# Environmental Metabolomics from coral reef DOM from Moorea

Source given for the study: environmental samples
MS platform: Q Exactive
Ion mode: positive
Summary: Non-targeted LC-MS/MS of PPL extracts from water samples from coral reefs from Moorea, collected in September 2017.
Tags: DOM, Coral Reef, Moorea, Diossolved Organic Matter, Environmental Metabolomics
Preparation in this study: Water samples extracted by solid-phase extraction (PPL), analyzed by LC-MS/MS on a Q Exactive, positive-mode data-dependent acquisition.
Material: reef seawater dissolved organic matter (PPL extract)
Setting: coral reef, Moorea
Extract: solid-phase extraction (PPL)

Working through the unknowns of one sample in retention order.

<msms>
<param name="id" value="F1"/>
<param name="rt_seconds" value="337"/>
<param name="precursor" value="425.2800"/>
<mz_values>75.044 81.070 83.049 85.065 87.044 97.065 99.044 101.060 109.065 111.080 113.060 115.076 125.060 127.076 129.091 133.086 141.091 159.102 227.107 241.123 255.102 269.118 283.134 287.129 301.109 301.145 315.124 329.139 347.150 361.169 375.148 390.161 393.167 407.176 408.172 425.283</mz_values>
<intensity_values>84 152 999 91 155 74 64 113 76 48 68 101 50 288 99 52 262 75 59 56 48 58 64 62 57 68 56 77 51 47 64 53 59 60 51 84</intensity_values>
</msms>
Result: By mass alone: 159.102 C8H15O3+, 141.091 C8H13O2+, 133.086 C6H13O3+, 129.091 C7H13O2+, 127.076 C7H11O2+, 115.076 C6H11O2+, 113.060 C6H9O2+, 109.065 C7H9O+, 101.060 C5H9O2+, 99.044 C5H7O2+, 97.065 C6H9O+, 87.044 C4H7O2+, 85.065 C5H9O+, 83.049 C5H7O+, 81.070 C6H9+, 75.044 C3H7O2+.

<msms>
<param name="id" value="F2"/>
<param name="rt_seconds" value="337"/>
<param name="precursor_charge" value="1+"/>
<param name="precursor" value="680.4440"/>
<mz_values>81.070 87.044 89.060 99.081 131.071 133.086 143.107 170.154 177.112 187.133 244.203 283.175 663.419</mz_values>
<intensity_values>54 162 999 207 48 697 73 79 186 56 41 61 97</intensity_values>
<annotation>"C6H9+" "C4H7O2+" "C4H9O2+" "C6H11O+" "C6H11O3+" "C6H13O3+" "C8H15O2+" "C10H20NO+" "C8H17O4+" "C10H19O3+" "" "C12H27O7+" "C30H63O15+"</annotation>
</msms>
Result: [M+NH4]+ of C30H62O15; a weak lead is OCCOCCOCCOCCOCCOCCOCCCCOCCOCCOCCOCCOCCOCCOCCO or something close to it. (p = 0.52).
Possible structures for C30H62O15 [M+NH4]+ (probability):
- CCOCCOCCOCCOCCOCCOCCOCCOCCOCCOCCOCCOCCOCCOCCO: 0.30
- OCCOCCOCCOCCOCCOCCOCCCCOCCOCCOCCOCCOCCOCCOCCO: 0.17
- other: 0.53

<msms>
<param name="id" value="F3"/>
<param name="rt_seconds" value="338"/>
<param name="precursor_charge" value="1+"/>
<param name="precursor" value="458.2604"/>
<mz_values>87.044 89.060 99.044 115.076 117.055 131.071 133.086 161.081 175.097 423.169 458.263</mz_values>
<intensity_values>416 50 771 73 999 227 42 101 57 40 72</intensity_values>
<annotation>"C4H7O2+" "C4H9O2+" "C5H7O2+" "C6H11O2+" "C5H9O3+" "C6H11O3+" "C6H13O3+" "C7H13O4+" "C8H15O4+" "" "precursor"</annotation>
</msms>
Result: [M+NH4]+ of C19H36O11; a weak lead is COC(=O)CCOCCOCCOCCOCCOCCOCCOCC(=O)OC or something close to it. (p = 0.50).
Possible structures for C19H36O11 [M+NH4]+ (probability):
- COC(=O)CCOCCOCCOCCOCCOCCOCCOCCC(=O)O: 0.22
- COC(=O)CCOCCOCCOCCOCCOCCOCCOCC(=O)OC: 0.14
- other: 0.64

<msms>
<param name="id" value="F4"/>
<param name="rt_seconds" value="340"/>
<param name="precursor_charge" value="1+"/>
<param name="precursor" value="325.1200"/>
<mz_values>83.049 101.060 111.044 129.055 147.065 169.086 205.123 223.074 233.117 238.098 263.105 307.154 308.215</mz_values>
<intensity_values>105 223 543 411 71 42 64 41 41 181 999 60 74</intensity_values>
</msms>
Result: Ranked ion formulas (unconfirmed): C16H22O5P+, score 0.16. By mass alone: 129.055 C6H9O3+, 111.044 C6H7O2+, 101.060 C5H9O2+, 83.049 C5H7O+.

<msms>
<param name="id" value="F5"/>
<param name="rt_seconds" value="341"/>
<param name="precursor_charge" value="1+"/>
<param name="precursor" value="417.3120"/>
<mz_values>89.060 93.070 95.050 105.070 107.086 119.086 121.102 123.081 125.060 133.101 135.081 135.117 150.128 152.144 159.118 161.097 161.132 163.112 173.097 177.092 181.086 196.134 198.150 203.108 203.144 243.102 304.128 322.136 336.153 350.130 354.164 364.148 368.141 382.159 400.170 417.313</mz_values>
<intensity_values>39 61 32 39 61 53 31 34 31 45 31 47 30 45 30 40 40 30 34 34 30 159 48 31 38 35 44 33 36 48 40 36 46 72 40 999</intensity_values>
<annotation>"" "C7H9+" "C6H7O+" "C8H9+" "C8H11+" "C9H11+" "C9H13+" "C8H11O+" "C7H9O2+" "C10H13+" "C9H11O+" "C10H15+" "C10H16N+" "C10H18N+" "C12H15+" "C11H13O+" "C12H17+" "C11H15O+" "C12H13O+" "C11H13O2+" "C10H13O3+" "C11H18NO2+" "C11H20NO2+" "C13H15O2+" "C14H19O+" "" "" "" "" "" "" "" "" "" "" "precursor"</annotation>
</msms>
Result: Tentative composition C25H41N2O3+. This scan alone may not settle the call. (p = 0.79)

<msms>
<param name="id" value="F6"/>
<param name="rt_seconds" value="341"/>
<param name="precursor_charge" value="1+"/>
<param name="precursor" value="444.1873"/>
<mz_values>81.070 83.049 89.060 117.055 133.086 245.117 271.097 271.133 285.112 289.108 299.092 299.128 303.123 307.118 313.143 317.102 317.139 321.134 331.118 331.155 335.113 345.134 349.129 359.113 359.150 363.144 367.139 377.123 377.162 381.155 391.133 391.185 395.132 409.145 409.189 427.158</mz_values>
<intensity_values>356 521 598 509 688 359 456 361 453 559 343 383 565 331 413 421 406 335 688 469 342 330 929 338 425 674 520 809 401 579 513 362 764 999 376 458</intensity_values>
<annotation>"C6H9+" "C5H7O+" "C4H9O2+" "C5H9O3+" "C6H13O3+" "C15H17O3+" "" "C17H19O3+" "C17H17O4+" "" "C17H15O5+" "C18H19O4+" "C17H19O5+" "C16H19O6+" "C19H21O4+" "C17H17O6+" "C18H21O5+" "C17H21O6+" "C18H19O6+" "C19H23O5+" "C17H19O7+" "C19H21O6+" "C18H21O7+" "C19H19O7+" "" "C19H23O7+" "C18H23O8+" "C19H21O8+" "" "C19H25O8+" "" "C17H29NO9+•" "" "" "" ""</annotation>
</msms>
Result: Composition C20H30NO10+; not identified further. (p = 1.00)

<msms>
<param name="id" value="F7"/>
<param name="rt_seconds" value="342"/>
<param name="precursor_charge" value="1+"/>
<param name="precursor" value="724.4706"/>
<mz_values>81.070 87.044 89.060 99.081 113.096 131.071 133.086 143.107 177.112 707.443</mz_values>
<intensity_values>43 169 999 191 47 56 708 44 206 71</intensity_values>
<annotation>"C6H9+" "C4H7O2+" "C4H9O2+" "C6H11O+" "C7H13O+" "C6H11O3+" "C6H13O3+" "C8H15O2+" "C8H17O4+" "C32H67O16+"</annotation>
</msms>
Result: Ion C32H70NO16+, likely [M+NH4]+ of C32H66O16; structure open. Likely class: Organooxygen compounds. (p = 0.80)

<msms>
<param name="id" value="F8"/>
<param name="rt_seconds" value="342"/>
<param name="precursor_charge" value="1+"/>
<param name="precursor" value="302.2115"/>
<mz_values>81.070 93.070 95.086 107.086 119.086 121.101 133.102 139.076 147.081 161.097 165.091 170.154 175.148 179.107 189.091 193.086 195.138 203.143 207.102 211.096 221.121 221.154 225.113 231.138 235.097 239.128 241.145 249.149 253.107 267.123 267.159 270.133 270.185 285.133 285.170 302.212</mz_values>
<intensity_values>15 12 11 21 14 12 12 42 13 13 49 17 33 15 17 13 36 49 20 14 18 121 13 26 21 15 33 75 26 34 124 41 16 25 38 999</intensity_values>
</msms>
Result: Precursor loses CH4O to 270.185. By mass alone: 133.102 C10H13+, 121.101 C9H13+, 119.086 C9H11+, 107.086 C8H11+, 95.086 C7H11+, 93.070 C7H9+, 81.070 C6H9+.

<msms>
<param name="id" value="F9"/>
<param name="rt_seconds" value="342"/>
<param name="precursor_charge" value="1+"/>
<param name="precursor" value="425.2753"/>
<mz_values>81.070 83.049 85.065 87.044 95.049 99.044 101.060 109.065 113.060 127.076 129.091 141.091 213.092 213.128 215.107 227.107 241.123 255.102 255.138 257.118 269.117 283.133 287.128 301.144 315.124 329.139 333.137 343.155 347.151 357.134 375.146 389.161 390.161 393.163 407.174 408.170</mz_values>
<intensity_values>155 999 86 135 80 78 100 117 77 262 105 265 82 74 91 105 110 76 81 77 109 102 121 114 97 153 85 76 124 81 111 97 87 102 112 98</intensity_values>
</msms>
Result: Ranked ion formulas (unconfirmed): C20H41O9+, score 0.46. By mass alone: 141.091 C8H13O2+, 129.091 C7H13O2+, 127.076 C7H11O2+, 113.060 C6H9O2+, 109.065 C7H9O+, 101.060 C5H9O2+, 99.044 C5H7O2+, 95.049 C6H7O+, 87.044 C4H7O2+, 85.065 C5H9O+, 83.049 C5H7O+, 81.070 C6H9+.

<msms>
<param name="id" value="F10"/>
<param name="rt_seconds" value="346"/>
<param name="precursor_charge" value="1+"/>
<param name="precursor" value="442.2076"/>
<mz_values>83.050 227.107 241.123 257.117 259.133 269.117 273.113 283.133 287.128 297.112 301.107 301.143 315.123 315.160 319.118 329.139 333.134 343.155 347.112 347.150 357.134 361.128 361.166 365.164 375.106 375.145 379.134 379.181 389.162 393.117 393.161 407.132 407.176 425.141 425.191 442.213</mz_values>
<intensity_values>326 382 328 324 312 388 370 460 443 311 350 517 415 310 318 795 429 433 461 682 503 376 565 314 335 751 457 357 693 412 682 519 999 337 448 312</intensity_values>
<annotation>"C5H7O+" "C15H15O2+" "C16H17O2+" "" "C16H19O3+" "" "" "C18H19O3+" "" "C18H17O4+" "" "C18H21O4+" "C18H19O5+" "C19H23O4+" "" "C19H21O5+" "C18H21O6+" "C20H23O5+" "C18H19O7+" "C19H23O6+" "C20H21O6+" "C19H21O7+" "C20H25O6+" "" "" "C20H23O7+" "" "" "" "" "" "" "" "" "" ""</annotation>
</msms>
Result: Ion C21H32NO9+, likely [M+NH4]+ of C21H28O9; structure open. (p = 0.97)

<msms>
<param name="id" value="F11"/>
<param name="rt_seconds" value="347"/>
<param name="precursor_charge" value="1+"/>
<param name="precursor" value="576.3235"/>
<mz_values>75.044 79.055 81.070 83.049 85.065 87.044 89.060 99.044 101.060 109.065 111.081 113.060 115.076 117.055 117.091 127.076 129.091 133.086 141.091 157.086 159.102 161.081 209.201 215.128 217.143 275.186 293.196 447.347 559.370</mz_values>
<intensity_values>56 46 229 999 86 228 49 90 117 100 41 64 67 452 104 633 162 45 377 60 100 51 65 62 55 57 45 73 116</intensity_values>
<annotation>"C3H7O2+" "C6H7+" "C6H9+" "C5H7O+" "C5H9O+" "C4H7O2+" "C4H9O2+" "C5H7O2+" "C5H9O2+" "C7H9O+" "C7H11O+" "C6H9O2+" "C6H11O2+" "C5H9O3+" "C6H13O2+" "C7H11O2+" "C7H13O2+" "C6H13O3+" "C8H13O2+" "C8H13O3+" "C8H15O3+" "C7H13O4+" "" "C11H19O4+" "C11H21O4+" "C14H27O5+" "C14H29O6+" "" ""</annotation>
</msms>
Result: Ion C24H50NO14+, likely [M+NH4]+ of C24H46O14; structure open. This scan alone may not settle the call. (p = 0.92).
Possible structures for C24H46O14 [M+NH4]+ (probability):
- O=C(O)CCOCCOCCOCCOCCOCCOCCOCCOCCOCCOCCC(=O)O: 0.21
- COC(=O)COCCOCCOCCOCCOCCOCCOCCOCCOCCOCC(=O)OC: 0.20
- other: 0.59

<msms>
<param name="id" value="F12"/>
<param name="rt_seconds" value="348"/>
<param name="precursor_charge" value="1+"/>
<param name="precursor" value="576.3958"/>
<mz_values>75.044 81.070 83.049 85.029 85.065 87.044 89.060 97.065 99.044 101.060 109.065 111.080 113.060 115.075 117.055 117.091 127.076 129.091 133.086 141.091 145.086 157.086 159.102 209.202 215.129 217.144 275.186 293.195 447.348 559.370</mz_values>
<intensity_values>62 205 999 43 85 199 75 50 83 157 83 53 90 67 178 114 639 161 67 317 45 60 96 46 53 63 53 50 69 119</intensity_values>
<annotation>"C3H7O2+" "C6H9+" "C5H7O+" "C4H5O2+" "C5H9O+" "C4H7O2+" "C4H9O2+" "C6H9O+" "C5H7O2+" "C5H9O2+" "C7H9O+" "C7H11O+" "C6H9O2+" "C6H11O2+" "C5H9O3+" "C6H13O2+" "C7H11O2+" "C7H13O2+" "C6H13O3+" "C8H13O2+" "C7H13O3+" "C8H13O3+" "C8H15O3+" "" "C11H19O4+" "C11H21O4+" "C14H27O5+" "C14H29O6+" "" "C26H55O12+"</annotation>
</msms>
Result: Ion C26H58NO12+, likely [M+NH4]+ of C26H54O12; structure open. (p = 0.83)

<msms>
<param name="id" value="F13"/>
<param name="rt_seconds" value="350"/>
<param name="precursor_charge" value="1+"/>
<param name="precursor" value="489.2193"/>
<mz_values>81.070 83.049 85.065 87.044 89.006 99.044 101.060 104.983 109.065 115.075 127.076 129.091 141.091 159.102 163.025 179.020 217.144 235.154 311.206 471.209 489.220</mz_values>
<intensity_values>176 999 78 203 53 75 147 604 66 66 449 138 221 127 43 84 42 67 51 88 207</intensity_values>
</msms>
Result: Ranked ion formulas (unconfirmed): C20H41O9S2+, score 0.75. If right, neutral C20H40O9S2, [M+H]+. Assuming C20H41O9S2+: main product ions: 471.209 C20H39O8S2+, 311.206 C14H31O7+, 217.144 C11H21O4+, 159.102 C8H15O3+, 141.091 C8H13O2+, 129.091 C7H13O2+, 127.076 C7H11O2+, 115.075 C6H11O2+, 109.065 C7H9O+, 101.060 C5H9O2+, 99.044 C5H7O2+, 89.006 C3H5OS+, 87.044 C4H7O2+, 85.065 C5H9O+, 83.049 C5H7O+, 81.070 C6H9+.

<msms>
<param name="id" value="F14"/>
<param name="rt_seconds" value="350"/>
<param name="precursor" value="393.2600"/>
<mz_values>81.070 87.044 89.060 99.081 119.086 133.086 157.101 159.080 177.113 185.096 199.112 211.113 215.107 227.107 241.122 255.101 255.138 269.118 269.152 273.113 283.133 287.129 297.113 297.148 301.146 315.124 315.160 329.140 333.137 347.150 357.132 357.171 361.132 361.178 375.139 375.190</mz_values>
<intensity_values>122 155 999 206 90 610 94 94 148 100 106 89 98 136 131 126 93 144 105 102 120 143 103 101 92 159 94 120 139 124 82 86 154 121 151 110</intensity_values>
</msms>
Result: By mass alone: 157.101 C12H13+, 133.086 C6H13O3+, 119.086 C9H11+, 99.081 C6H11O+, 89.060 C4H9O2+, 87.044 C4H7O2+, 81.070 C6H9+. Possible markers: 133.086 (polyethylene glycol unit), 89.060 (polyethylene glycol unit).

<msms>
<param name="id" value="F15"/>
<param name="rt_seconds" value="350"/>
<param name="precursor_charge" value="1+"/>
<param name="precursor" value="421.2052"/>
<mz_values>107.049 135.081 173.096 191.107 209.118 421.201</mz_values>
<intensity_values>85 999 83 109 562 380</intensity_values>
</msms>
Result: Ranked ion formulas (unconfirmed): C23H33O5S+, score 0.82. Assuming C23H33O5S+: main product ions: 209.118 C12H17O3+, 191.107 C12H15O2+, 173.096 C12H13O+, 135.081 C9H11O+, 107.049 C7H7O+.

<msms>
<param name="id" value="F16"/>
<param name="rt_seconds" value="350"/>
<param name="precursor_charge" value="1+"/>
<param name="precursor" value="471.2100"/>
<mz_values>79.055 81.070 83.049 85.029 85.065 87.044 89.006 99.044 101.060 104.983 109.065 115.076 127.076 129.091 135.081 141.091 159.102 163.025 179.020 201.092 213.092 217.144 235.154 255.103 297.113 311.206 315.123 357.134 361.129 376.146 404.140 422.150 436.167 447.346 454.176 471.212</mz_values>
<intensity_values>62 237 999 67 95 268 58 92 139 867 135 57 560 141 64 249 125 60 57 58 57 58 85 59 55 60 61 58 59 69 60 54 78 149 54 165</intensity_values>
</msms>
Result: By mass alone: 159.102 C8H15O3+, 141.091 C8H13O2+, 135.081 C9H11O+, 129.091 C7H13O2+, 127.076 C7H11O2+, 115.076 C6H11O2+, 109.065 C7H9O+, 101.060 C5H9O2+, 99.044 C5H7O2+, 87.044 C4H7O2+, 85.065 C5H9O+, 85.029 C4H5O2+, 83.049 C5H7O+, 81.070 C6H9+, 79.055 C6H7+.
